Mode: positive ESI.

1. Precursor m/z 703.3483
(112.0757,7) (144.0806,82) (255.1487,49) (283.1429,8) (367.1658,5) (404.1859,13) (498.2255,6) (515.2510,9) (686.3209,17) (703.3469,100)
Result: Likely formula C42H46N4O6 ([M+H]+, ion C42H47N4O6+). RT 6.2 min.
Possible structures for C42H46N4O6 [M+H]+ (probability): CCC12C=CCN3CCC4(C(=C(C(=O)OC)C1)Nc1cc(O)c(C5C6OC6C67CCC8(Nc9ccccc9C89CCN5C69)C(C(=O)OC)C7)cc14)C32 (0.08); Melosuavine E, CCC12C=CCN3CCC4(C(=Nc5cc(O)c(C6C=CC7(CC)CC(C(=O)OC)C8=Nc9c(O)cccc9C89CCN6C79)cc54)C(C(=O)OC)C1)C32 (0.06); CCC12CC(C(=O)OC)=C3Nc4ccccc4C34CCN(C(c3ccc5c(c3)C36CCN7CC=CC8(CC3(C(=O)OC)C(O)(N5)C8C)C76)C3OC31)C42 (0.04); none of these (0.82)
Fragment ions: 703.3469: C42H47N4O6+ precursor; 686.3209: C42H44N3O6+ (NH3 lost); 404.1859: C25H26NO4+; 367.1658: C21H23N2O4+; 283.1429: C17H19N2O2+; 255.1487: C16H19N2O+; 144.0806: C10H10N+; 112.0757: C6H10NO+

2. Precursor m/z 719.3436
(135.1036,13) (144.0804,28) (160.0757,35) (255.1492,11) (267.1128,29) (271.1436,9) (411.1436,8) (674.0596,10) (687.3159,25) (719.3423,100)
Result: Neutral losses: CH4O to 687.3159. Low-mass fragments fit 144.0804 C10H10N+. RT 6.2 min.

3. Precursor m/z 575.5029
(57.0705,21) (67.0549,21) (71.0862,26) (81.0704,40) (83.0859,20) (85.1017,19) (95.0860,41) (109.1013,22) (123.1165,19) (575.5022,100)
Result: Likely formula C37H68O5 ([M+H-H2O]+, ion C37H67O4+). RT 6.2 min.
Fragment ions: 575.5022: C37H67O4+ precursor; 123.1165: C9H15+; 109.1013: C8H13+; 95.0860: C7H11+; 85.1017: C6H13+; 83.0859: C6H11+; 81.0704: C6H9+; 71.0862: C5H11+; 67.0549: C5H7+; 57.0705: C4H9+

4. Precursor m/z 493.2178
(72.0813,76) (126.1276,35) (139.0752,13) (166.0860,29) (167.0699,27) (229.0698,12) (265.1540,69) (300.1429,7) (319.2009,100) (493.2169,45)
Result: Tentative formulas, best first: C24H33N2O9+ (score 0.59, explains 100%). Top candidate: [M+H]+ of C24H32N2O9. Under C24H33N2O9+: fragment formulas: 319.2009 C18H27N2O3+, 300.1429 C14H22NO6+, 265.1540 C14H21N2O3+, 229.0698 C10H13O6+, 167.0699 C9H11O3+, 166.0860 C9H12NO2+, 139.0752 C8H11O2+, 126.1276 C8H16N+, 72.0813 C4H10N+. RT 6.2 min.

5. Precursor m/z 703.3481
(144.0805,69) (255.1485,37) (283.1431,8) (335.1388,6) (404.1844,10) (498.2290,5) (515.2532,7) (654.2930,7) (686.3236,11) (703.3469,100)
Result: Likely formula C42H46N4O6 ([M+H]+, ion C42H47N4O6+). RT 6.2 min.
Possible structures for C42H46N4O6 [M+H]+ (probability): CCC12C=CCN3CCC4(C(=C(C(=O)OC)C1)Nc1cc(O)c(C5C6OC6C67CCC8(Nc9ccccc9C89CCN5C69)C(C(=O)OC)C7)cc14)C32 (0.08); Melosuavine E, CCC12C=CCN3CCC4(C(=Nc5cc(O)c(C6C=CC7(CC)CC(C(=O)OC)C8=Nc9c(O)cccc9C89CCN6C79)cc54)C(C(=O)OC)C1)C32 (0.06); CCC12CC(C(=O)OC)=C3Nc4ccccc4C34CCN(C(c3ccc5c(c3)C36CCN7CC=CC8(CC3(C(=O)OC)C(O)(N5)C8C)C76)C3OC31)C42 (0.04); none of these (0.82)
Fragment ions: 703.3469: C42H47N4O6+ precursor; 686.3236: C42H44N3O6+ (NH3 lost); 654.2930: C41H40N3O5+ (CH7NO lost); 515.2532: C31H35N2O5+ (C11H12N2O lost); 498.2290: C31H32NO5+; 404.1844: C25H26NO4+; 335.1388: C20H19N2O3+; 283.1431: C17H19N2O2+; 255.1485: C16H19N2O+; 144.0805: C10H10N+

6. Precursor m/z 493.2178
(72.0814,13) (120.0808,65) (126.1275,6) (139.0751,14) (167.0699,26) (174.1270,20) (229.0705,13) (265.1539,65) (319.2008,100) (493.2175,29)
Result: Tentative formulas, best first: C24H33N2O9+ (score 0.34, explains 92%). Low-mass fragments fit 174.1270 C12H16N+, 126.1275 C8H16N+, 120.0808 C8H10N+, 72.0814 C4H10N+. Possible markers: 120.0808 (phenylalanine immonium). RT 6.2 min.

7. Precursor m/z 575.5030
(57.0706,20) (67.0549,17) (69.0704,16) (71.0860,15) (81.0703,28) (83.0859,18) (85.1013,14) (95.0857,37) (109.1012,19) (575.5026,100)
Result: Likely formula C37H68O5 ([M+H-H2O]+, ion C37H67O4+). RT 6.2 min.
Fragment ions: 575.5026: C37H67O4+ precursor; 109.1012: C8H13+; 95.0857: C7H11+; 85.1013: C6H13+; 83.0859: C6H11+; 81.0703: C6H9+; 71.0860: C5H11+; 69.0704: C5H9+; 67.0549: C5H7+; 57.0706: C4H9+

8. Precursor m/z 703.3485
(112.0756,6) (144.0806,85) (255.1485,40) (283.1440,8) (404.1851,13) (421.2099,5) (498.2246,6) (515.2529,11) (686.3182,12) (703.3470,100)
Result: Likely formula C42H46N4O6 ([M+H]+, ion C42H47N4O6+). RT 6.3 min.
Possible structures for C42H46N4O6 [M+H]+ (probability): CCC12C=CCN3CCC4(C(=C(C(=O)OC)C1)Nc1cc(O)c(C5C6OC6C67CCC8(Nc9ccccc9C89CCN5C69)C(C(=O)OC)C7)cc14)C32 (0.08); Melosuavine E, CCC12C=CCN3CCC4(C(=Nc5cc(O)c(C6C=CC7(CC)CC(C(=O)OC)C8=Nc9c(O)cccc9C89CCN6C79)cc54)C(C(=O)OC)C1)C32 (0.06); CCC12CC(C(=O)OC)=C3Nc4ccccc4C34CCN(C(c3ccc5c(c3)C36CCN7CC=CC8(CC3(C(=O)OC)C(O)(N5)C8C)C76)C3OC31)C42 (0.04); none of these (0.82)
Fragment ions: 703.3470: C42H47N4O6+ precursor; 515.2529: C31H35N2O5+ (C11H12N2O lost); 404.1851: C25H26NO4+; 283.1440: C17H19N2O2+; 255.1485: C16H19N2O+; 144.0806: C10H10N+; 112.0756: C6H10NO+

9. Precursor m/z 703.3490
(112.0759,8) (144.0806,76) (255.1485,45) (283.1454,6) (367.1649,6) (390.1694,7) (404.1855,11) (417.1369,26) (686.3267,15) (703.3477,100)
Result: Likely formula C42H46N4O6 ([M+H]+, ion C42H47N4O6+). RT 6.3 min.
Possible structures for C42H46N4O6 [M+H]+ (probability): CCC12C=CCN3CCC4(C(=C(C(=O)OC)C1)Nc1cc(O)c(C5C6OC6C67CCC8(Nc9ccccc9C89CCN5C69)C(C(=O)OC)C7)cc14)C32 (0.08); Melosuavine E, CCC12C=CCN3CCC4(C(=Nc5cc(O)c(C6C=CC7(CC)CC(C(=O)OC)C8=Nc9c(O)cccc9C89CCN6C79)cc54)C(C(=O)OC)C1)C32 (0.06); CCC12CC(C(=O)OC)=C3Nc4ccccc4C34CCN(C(c3ccc5c(c3)C36CCN7CC=CC8(CC3(C(=O)OC)C(O)(N5)C8C)C76)C3OC31)C42 (0.04); none of these (0.82)
Fragment ions: 703.3477: C42H47N4O6+ precursor; 417.1369: C28H19NO3+•; 404.1855: C25H26NO4+; 390.1694: C24H24NO4+; 367.1649: C21H23N2O4+; 283.1454: C17H19N2O2+; 255.1485: C16H19N2O+; 144.0806: C10H10N+; 112.0759: C6H10NO+

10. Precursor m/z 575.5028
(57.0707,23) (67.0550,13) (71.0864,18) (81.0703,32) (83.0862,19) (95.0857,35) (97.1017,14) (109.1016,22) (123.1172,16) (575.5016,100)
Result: Likely formula C37H68O5 ([M+H-H2O]+, ion C37H67O4+). RT 6.3 min.
Fragment ions: 575.5016: C37H67O4+ precursor; 123.1172: C9H15+; 109.1016: C8H13+; 97.1017: C7H13+; 95.0857: C7H11+; 83.0862: C6H11+; 81.0703: C6H9+; 71.0864: C5H11+; 67.0550: C5H7+; 57.0707: C4H9+

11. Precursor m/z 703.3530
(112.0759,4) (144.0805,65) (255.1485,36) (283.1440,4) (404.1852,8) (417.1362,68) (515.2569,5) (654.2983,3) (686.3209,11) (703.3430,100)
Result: Likely formula C42H46N4O6 ([M+H]+, ion C42H47N4O6+). A better scan would help confirm this. RT 6.3 min.
Possible structures for C42H46N4O6 [M+H]+ (probability): CCC12C=CCN3CCC4(C(=C(C(=O)OC)C1)Nc1cc(O)c(C5C6OC6C67CCC8(Nc9ccccc9C89CCN5C69)C(C(=O)OC)C7)cc14)C32 (0.07); Melosuavine E, CCC12C=CCN3CCC4(C(=Nc5cc(O)c(C6C=CC7(CC)CC(C(=O)OC)C8=Nc9c(O)cccc9C89CCN6C79)cc54)C(C(=O)OC)C1)C32 (0.05); CCC12CC(C(=O)OC)=C3Nc4ccccc4C34CCN(C(c3ccc5c(c3)C36CCN7CC=CC8(CC3(C(=O)OC)C(O)(N5)C8C)C76)C3OC31)C42 (0.03); none of these (0.85)
Fragment ions: 703.3430: C42H47N4O6+ precursor; 686.3209: C42H44N3O6+ (NH3 lost); 654.2983: C41H40N3O5+ (CH7NO lost); 515.2569: C36H35O3+ (C6H12N4O3 lost); 404.1852: C25H26NO4+; 283.1440: C17H19N2O2+; 255.1485: C16H19N2O+; 144.0805: C10H10N+; 112.0759: C6H10NO+

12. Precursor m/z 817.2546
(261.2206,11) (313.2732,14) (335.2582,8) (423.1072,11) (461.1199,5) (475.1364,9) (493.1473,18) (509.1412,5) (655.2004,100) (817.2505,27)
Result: Neutral losses: C6H10O5 to 655.2004, C12H20O10 to 493.1473. RT 6.3 min.

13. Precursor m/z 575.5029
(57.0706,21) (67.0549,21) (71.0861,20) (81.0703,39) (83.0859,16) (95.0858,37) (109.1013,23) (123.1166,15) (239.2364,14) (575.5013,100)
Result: Likely formula C37H68O5 ([M+H-H2O]+, ion C37H67O4+). Likely class: Glycerolipids. RT 6.3 min.
Fragment ions: 575.5013: C37H67O4+ precursor; 239.2364: C16H31O+; 123.1166: C9H15+; 109.1013: C8H13+; 95.0858: C7H11+; 83.0859: C6H11+; 81.0703: C6H9+; 71.0861: C5H11+; 67.0549: C5H7+; 57.0706: C4H9+

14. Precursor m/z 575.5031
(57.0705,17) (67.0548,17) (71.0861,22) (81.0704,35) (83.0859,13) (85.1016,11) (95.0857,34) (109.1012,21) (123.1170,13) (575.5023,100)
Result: Likely formula C37H68O5 ([M+H-H2O]+, ion C37H67O4+). RT 6.3 min.
Fragment ions: 575.5023: C37H67O4+ precursor; 123.1170: C9H15+; 109.1012: C8H13+; 95.0857: C7H11+; 85.1016: C6H13+; 83.0859: C6H11+; 81.0704: C6H9+; 71.0861: C5H11+; 67.0548: C5H7+; 57.0705: C4H9+

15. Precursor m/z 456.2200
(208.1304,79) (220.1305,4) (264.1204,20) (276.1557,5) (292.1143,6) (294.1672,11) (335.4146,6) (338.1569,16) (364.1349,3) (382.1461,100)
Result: Tentative formulas, best first: C20H35NNaO9+ (score 0.32, explains 86%). Neutral losses: C6H10O5 to 294.1672. RT 6.3 min.

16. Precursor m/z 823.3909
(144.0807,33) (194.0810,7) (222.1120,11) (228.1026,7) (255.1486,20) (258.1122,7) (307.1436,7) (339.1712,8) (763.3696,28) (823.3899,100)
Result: Tentatively CCC1=CN(C=O)CCc2c([nH]c3ccccc23)C(C(=O)OC)(c2cc3c(cc2OC)N(C)C2C(O)(C(=O)OC)C(OC(C)=O)C4(CC)C=CCN5CCC32C54)CC(=O)C1 or a related isomer (C46H54N4O10, [M+H]+). RT 6.3 min.
Possible structures for C46H54N4O10 [M+H]+ (probability): CCC1=CN(C=O)CCc2c([nH]c3ccccc23)C(C(=O)OC)(c2cc3c(cc2OC)N(C)C2C(O)(C(=O)OC)C(OC(C)=O)C4(CC)C=CCN5CCC32C54)CC(=O)C1 (0.20); CCC12OC1C1CN(CCc3c([nH]c4ccccc34)C(C(=O)OC)(c3cc4c(cc3OC)N(C)C3C(O)(C(=O)OC)C(OC(C)=O)C5(CC)C=CCN6CCC43C65)C1)C2=O (0.07); none of these (0.73)
Fragment ions: 823.3899: C46H55N4O10+ precursor; 763.3696: C44H51N4O8+ (C2H4O2 lost); 339.1712: C20H23N2O3+; 307.1436: C19H19N2O2+; 258.1122: C15H16NO3+; 255.1486: C16H19N2O+; 228.1026: C14H14NO2+; 222.1120: C12H16NO3+; 194.0810: C10H12NO3+; 144.0807: C10H10N+

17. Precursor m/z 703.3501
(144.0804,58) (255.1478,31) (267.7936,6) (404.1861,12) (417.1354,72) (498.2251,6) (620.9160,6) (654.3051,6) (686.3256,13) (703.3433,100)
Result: Tentative formulas, best first: C42H47N4O6+ (score 0.17, explains 69%). Neutral losses: NH3 to 686.3256. Low-mass fragments fit 144.0804 C10H10N+. RT 6.3 min.

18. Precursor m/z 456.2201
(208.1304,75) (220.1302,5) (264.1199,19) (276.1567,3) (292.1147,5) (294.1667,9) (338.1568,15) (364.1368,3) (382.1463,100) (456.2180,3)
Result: Tentative formulas, best first: C20H35NNaO9+ (score 0.32, explains 94%). RT 6.3 min.

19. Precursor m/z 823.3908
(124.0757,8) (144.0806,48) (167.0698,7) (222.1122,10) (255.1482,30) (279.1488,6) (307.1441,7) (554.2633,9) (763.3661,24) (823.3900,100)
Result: Tentatively CCC1=CN(C=O)CCc2c([nH]c3ccccc23)C(C(=O)OC)(c2cc3c(cc2OC)N(C)C2C(O)(C(=O)OC)C(OC(C)=O)C4(CC)C=CCN5CCC32C54)CC(=O)C1 or a related isomer (C46H54N4O10, [M+H]+). RT 6.3 min.
Possible structures for C46H54N4O10 [M+H]+ (probability): CCC1=CN(C=O)CCc2c([nH]c3ccccc23)C(C(=O)OC)(c2cc3c(cc2OC)N(C)C2C(O)(C(=O)OC)C(OC(C)=O)C4(CC)C=CCN5CCC32C54)CC(=O)C1 (0.20); CCC12OC1C1CN(CCc3c([nH]c4ccccc34)C(C(=O)OC)(c3cc4c(cc3OC)N(C)C3C(O)(C(=O)OC)C(OC(C)=O)C5(CC)C=CCN6CCC43C65)C1)C2=O (0.07); none of these (0.73)
Fragment ions: 823.3900: C46H55N4O10+ precursor; 763.3661: C44H51N4O8+ (C2H4O2 lost); 554.2633: C33H36N3O5+; 307.1441: C19H19N2O2+; 279.1488: C18H19N2O+; 255.1482: C16H19N2O+; 222.1122: C12H16NO3+; 167.0698: C9H11O3+; 144.0806: C10H10N+; 124.0757: C7H10NO+

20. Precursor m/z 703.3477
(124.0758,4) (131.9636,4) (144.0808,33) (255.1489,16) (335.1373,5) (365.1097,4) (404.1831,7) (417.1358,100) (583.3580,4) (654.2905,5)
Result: Likely formula C42H46N4O6 ([M+H]+, ion C42H47N4O6+). A better scan would help confirm this. RT 6.3 min.
Possible structures for C42H46N4O6 [M+H]+ (probability): CCC12C=CCN3CCC4(C(=C(C(=O)OC)C1)Nc1cc(O)c(C5C6OC6C67CCC8(Nc9ccccc9C89CCN5C69)C(C(=O)OC)C7)cc14)C32 (0.07); Melosuavine E, CCC12C=CCN3CCC4(C(=Nc5cc(O)c(C6C=CC7(CC)CC(C(=O)OC)C8=Nc9c(O)cccc9C89CCN6C79)cc54)C(C(=O)OC)C1)C32 (0.05); CCC12CC(C(=O)OC)=C3Nc4ccccc4C34CCN(C(c3ccc5c(c3)C36CCN7CC=CC8(CC3(C(=O)OC)C(O)(N5)C8C)C76)C3OC31)C42 (0.03); none of these (0.85)
Fragment ions: 404.1831: C20H26N3O6+; 335.1373: C20H19N2O3+; 255.1489: C16H19N2O+; 144.0808: C10H10N+

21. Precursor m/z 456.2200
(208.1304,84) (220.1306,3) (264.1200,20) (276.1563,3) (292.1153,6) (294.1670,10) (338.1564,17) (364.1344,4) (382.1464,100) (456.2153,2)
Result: Tentative formulas, best first: C20H35NNaO9+ (score 0.28, explains 96%). RT 6.3 min.

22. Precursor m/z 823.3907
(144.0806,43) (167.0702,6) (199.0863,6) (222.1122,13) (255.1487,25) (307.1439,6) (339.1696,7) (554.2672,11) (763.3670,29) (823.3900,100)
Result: Tentatively CCC1=CN(C=O)CCc2c([nH]c3ccccc23)C(C(=O)OC)(c2cc3c(cc2OC)N(C)C2C(O)(C(=O)OC)C(OC(C)=O)C4(CC)C=CCN5CCC32C54)CC(=O)C1 or a related isomer (C46H54N4O10, [M+H]+). RT 6.3 min.
Possible structures for C46H54N4O10 [M+H]+ (probability): CCC1=CN(C=O)CCc2c([nH]c3ccccc23)C(C(=O)OC)(c2cc3c(cc2OC)N(C)C2C(O)(C(=O)OC)C(OC(C)=O)C4(CC)C=CCN5CCC32C54)CC(=O)C1 (0.21); CCC12OC1C1CN(CCc3c([nH]c4ccccc34)C(C(=O)OC)(c3cc4c(cc3OC)N(C)C3C(O)(C(=O)OC)C(OC(C)=O)C5(CC)C=CCN6CCC43C65)C1)C2=O (0.07); none of these (0.72)
Fragment ions: 823.3900: C46H55N4O10+ precursor; 763.3670: C44H51N4O8+ (C2H4O2 lost); 339.1696: C20H23N2O3+; 307.1439: C19H19N2O2+; 255.1487: C16H19N2O+; 222.1122: C12H16NO3+; 199.0863: C12H11N2O+; 167.0702: C9H11O3+; 144.0806: C10H10N+

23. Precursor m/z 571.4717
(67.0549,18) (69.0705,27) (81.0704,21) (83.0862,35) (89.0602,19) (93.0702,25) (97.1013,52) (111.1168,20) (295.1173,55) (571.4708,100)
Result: Ion formula C37H63O4+; adduct and structure open. Likely class: Glycerolipids. A better scan would help confirm this. RT 6.3 min.
Fragment ions: 571.4708: C37H63O4+ precursor; 111.1168: C8H15+; 97.1013: C7H13+; 93.0702: C7H9+; 83.0862: C6H11+; 81.0704: C6H9+; 69.0705: C5H9+; 67.0549: C5H7+

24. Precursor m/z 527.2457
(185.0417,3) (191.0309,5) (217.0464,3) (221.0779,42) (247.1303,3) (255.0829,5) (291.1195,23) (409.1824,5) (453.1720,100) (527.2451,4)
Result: Tentative composition C26H39O11+. A better scan would help confirm this. RT 6.3 min.

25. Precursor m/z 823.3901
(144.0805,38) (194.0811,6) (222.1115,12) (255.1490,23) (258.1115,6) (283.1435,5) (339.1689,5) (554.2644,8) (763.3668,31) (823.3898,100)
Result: Tentatively CCC1=CN(C=O)CCc2c([nH]c3ccccc23)C(C(=O)OC)(c2cc3c(cc2OC)N(C)C2C(O)(C(=O)OC)C(OC(C)=O)C4(CC)C=CCN5CCC32C54)CC(=O)C1 or a related isomer (C46H54N4O10, [M+H]+). RT 6.4 min.
Possible structures for C46H54N4O10 [M+H]+ (probability): CCC1=CN(C=O)CCc2c([nH]c3ccccc23)C(C(=O)OC)(c2cc3c(cc2OC)N(C)C2C(O)(C(=O)OC)C(OC(C)=O)C4(CC)C=CCN5CCC32C54)CC(=O)C1 (0.21); CCC12OC1C1CN(CCc3c([nH]c4ccccc34)C(C(=O)OC)(c3cc4c(cc3OC)N(C)C3C(O)(C(=O)OC)C(OC(C)=O)C5(CC)C=CCN6CCC43C65)C1)C2=O (0.07); none of these (0.72)
Fragment ions: 823.3898: C46H55N4O10+ precursor; 763.3668: C44H51N4O8+ (C2H4O2 lost); 554.2644: C33H36N3O5+; 339.1689: C20H23N2O3+; 283.1435: C17H19N2O2+; 258.1115: C15H16NO3+; 255.1490: C16H19N2O+; 222.1115: C12H16NO3+; 194.0811: C10H12NO3+; 144.0805: C10H10N+

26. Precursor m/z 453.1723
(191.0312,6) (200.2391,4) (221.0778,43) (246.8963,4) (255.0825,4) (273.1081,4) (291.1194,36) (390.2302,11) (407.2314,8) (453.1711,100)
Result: Tentative composition C29H25O5+. May be an in-source fragment. RT 6.4 min.

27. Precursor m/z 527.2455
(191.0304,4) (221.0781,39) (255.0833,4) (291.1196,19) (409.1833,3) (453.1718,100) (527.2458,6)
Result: Tentative composition C26H39O11+. A better scan would help confirm this. RT 6.4 min.

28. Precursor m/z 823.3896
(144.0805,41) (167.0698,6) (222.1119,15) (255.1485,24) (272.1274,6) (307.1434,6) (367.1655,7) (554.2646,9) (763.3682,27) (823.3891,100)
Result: Tentatively CCC1=CN(C=O)CCc2c([nH]c3ccccc23)C(C(=O)OC)(c2cc3c(cc2OC)N(C)C2C(O)(C(=O)OC)C(OC(C)=O)C4(CC)C=CCN5CCC32C54)CC(=O)C1 or a related isomer (C46H54N4O10, [M+H]+). RT 6.4 min.
Possible structures for C46H54N4O10 [M+H]+ (probability): CCC1=CN(C=O)CCc2c([nH]c3ccccc23)C(C(=O)OC)(c2cc3c(cc2OC)N(C)C2C(O)(C(=O)OC)C(OC(C)=O)C4(CC)C=CCN5CCC32C54)CC(=O)C1 (0.21); CCC12OC1C1CN(CCc3c([nH]c4ccccc34)C(C(=O)OC)(c3cc4c(cc3OC)N(C)C3C(O)(C(=O)OC)C(OC(C)=O)C5(CC)C=CCN6CCC43C65)C1)C2=O (0.07); none of these (0.72)
Fragment ions: 823.3891: C46H55N4O10+ precursor; 763.3682: C44H51N4O8+ (C2H4O2 lost); 554.2646: C33H36N3O5+; 367.1655: C21H23N2O4+; 307.1434: C19H19N2O2+; 272.1274: C16H18NO3+; 255.1485: C16H19N2O+; 222.1119: C12H16NO3+; 167.0698: C9H11O3+; 144.0805: C10H10N+

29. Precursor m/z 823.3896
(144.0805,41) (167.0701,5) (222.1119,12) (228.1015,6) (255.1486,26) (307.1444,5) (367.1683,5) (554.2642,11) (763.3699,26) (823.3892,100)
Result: Tentatively CCC1=CN(C=O)CCc2c([nH]c3ccccc23)C(C(=O)OC)(c2cc3c(cc2OC)N(C)C2C(O)(C(=O)OC)C(OC(C)=O)C4(CC)C=CCN5CCC32C54)CC(=O)C1 or a related isomer (C46H54N4O10, [M+H]+). RT 6.4 min.
Possible structures for C46H54N4O10 [M+H]+ (probability): CCC1=CN(C=O)CCc2c([nH]c3ccccc23)C(C(=O)OC)(c2cc3c(cc2OC)N(C)C2C(O)(C(=O)OC)C(OC(C)=O)C4(CC)C=CCN5CCC32C54)CC(=O)C1 (0.21); CCC12OC1C1CN(CCc3c([nH]c4ccccc34)C(C(=O)OC)(c3cc4c(cc3OC)N(C)C3C(O)(C(=O)OC)C(OC(C)=O)C5(CC)C=CCN6CCC43C65)C1)C2=O (0.07); none of these (0.72)
Fragment ions: 823.3892: C46H55N4O10+ precursor; 763.3699: C44H51N4O8+ (C2H4O2 lost); 554.2642: C33H36N3O5+; 367.1683: C26H23O2+; 307.1444: C19H19N2O2+; 255.1486: C16H19N2O+; 228.1015: C14H14NO2+; 222.1119: C12H16NO3+; 167.0701: C9H11O3+; 144.0805: C10H10N+

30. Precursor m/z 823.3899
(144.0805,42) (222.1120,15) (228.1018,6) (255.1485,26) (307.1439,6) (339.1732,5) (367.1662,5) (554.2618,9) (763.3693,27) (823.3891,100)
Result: Tentatively CCC1=CN(C=O)CCc2c([nH]c3ccccc23)C(C(=O)OC)(c2cc3c(cc2OC)N(C)C2C(O)(C(=O)OC)C(OC(C)=O)C4(CC)C=CCN5CCC32C54)CC(=O)C1 or a related isomer (C46H54N4O10, [M+H]+). RT 6.4 min.
Possible structures for C46H54N4O10 [M+H]+ (probability): CCC1=CN(C=O)CCc2c([nH]c3ccccc23)C(C(=O)OC)(c2cc3c(cc2OC)N(C)C2C(O)(C(=O)OC)C(OC(C)=O)C4(CC)C=CCN5CCC32C54)CC(=O)C1 (0.21); CCC12OC1C1CN(CCc3c([nH]c4ccccc34)C(C(=O)OC)(c3cc4c(cc3OC)N(C)C3C(O)(C(=O)OC)C(OC(C)=O)C5(CC)C=CCN6CCC43C65)C1)C2=O (0.07); none of these (0.72)
Fragment ions: 823.3891: C46H55N4O10+ precursor; 763.3693: C44H51N4O8+ (C2H4O2 lost); 367.1662: C21H23N2O4+; 339.1732: C25H23O+; 307.1439: C19H19N2O2+; 255.1485: C16H19N2O+; 228.1018: C14H14NO2+; 222.1120: C12H16NO3+; 144.0805: C10H10N+

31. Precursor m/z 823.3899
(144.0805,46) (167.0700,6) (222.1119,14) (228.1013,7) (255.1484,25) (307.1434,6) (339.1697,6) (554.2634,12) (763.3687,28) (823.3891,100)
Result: Tentatively CCC1=CN(C=O)CCc2c([nH]c3ccccc23)C(C(=O)OC)(c2cc3c(cc2OC)N(C)C2C(O)(C(=O)OC)C(OC(C)=O)C4(CC)C=CCN5CCC32C54)CC(=O)C1 or a related isomer (C46H54N4O10, [M+H]+). RT 6.4 min.
Possible structures for C46H54N4O10 [M+H]+ (probability): CCC1=CN(C=O)CCc2c([nH]c3ccccc23)C(C(=O)OC)(c2cc3c(cc2OC)N(C)C2C(O)(C(=O)OC)C(OC(C)=O)C4(CC)C=CCN5CCC32C54)CC(=O)C1 (0.21); CCC12OC1C1CN(CCc3c([nH]c4ccccc34)C(C(=O)OC)(c3cc4c(cc3OC)N(C)C3C(O)(C(=O)OC)C(OC(C)=O)C5(CC)C=CCN6CCC43C65)C1)C2=O (0.07); none of these (0.72)
Fragment ions: 823.3891: C46H55N4O10+ precursor; 763.3687: C44H51N4O8+ (C2H4O2 lost); 554.2634: C33H36N3O5+; 339.1697: C20H23N2O3+; 307.1434: C19H19N2O2+; 255.1484: C16H19N2O+; 228.1013: C14H14NO2+; 222.1119: C12H16NO3+; 167.0700: C9H11O3+; 144.0805: C10H10N+

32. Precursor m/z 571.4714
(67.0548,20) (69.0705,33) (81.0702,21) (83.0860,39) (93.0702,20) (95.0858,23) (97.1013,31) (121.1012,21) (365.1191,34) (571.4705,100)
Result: Tentative composition C37H63O4+. RT 6.4 min.
Fragment ions: 571.4705: C37H63O4+ precursor; 121.1012: C9H13+; 97.1013: C7H13+; 95.0858: C7H11+; 93.0702: C7H9+; 83.0860: C6H11+; 81.0702: C6H9+; 69.0705: C5H9+; 67.0548: C5H7+

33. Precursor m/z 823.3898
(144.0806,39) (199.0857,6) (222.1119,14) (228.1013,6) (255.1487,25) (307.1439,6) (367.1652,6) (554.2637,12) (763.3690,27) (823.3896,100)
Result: Tentatively CCC1=CN(C=O)CCc2c([nH]c3ccccc23)C(C(=O)OC)(c2cc3c(cc2OC)N(C)C2C(O)(C(=O)OC)C(OC(C)=O)C4(CC)C=CCN5CCC32C54)CC(=O)C1 or a related isomer (C46H54N4O10, [M+H]+). RT 6.5 min.
Possible structures for C46H54N4O10 [M+H]+ (probability): CCC1=CN(C=O)CCc2c([nH]c3ccccc23)C(C(=O)OC)(c2cc3c(cc2OC)N(C)C2C(O)(C(=O)OC)C(OC(C)=O)C4(CC)C=CCN5CCC32C54)CC(=O)C1 (0.21); CCC12OC1C1CN(CCc3c([nH]c4ccccc34)C(C(=O)OC)(c3cc4c(cc3OC)N(C)C3C(O)(C(=O)OC)C(OC(C)=O)C5(CC)C=CCN6CCC43C65)C1)C2=O (0.07); none of these (0.72)
Fragment ions: 823.3896: C46H55N4O10+ precursor; 763.3690: C44H51N4O8+ (C2H4O2 lost); 554.2637: C33H36N3O5+; 367.1652: C21H23N2O4+; 307.1439: C19H19N2O2+; 255.1487: C16H19N2O+; 228.1013: C14H14NO2+; 222.1119: C12H16NO3+; 199.0857: C12H11N2O+; 144.0806: C10H10N+

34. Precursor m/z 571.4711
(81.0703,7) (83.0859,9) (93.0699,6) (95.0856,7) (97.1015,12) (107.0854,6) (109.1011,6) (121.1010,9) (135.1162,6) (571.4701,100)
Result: Tentative composition C37H63O4+. RT 6.5 min.
Fragment ions: 571.4701: C37H63O4+ precursor; 135.1162: C10H15+; 121.1010: C9H13+; 109.1011: C8H13+; 107.0854: C8H11+; 97.1015: C7H13+; 95.0856: C7H11+; 93.0699: C7H9+; 83.0859: C6H11+; 81.0703: C6H9+

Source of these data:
Organism: Catharanthus roseus
Mass spectrometer: Orbitrap Fusion
Sample metadata: setting: botanical garden, adult live plants; material: flower
Dataset: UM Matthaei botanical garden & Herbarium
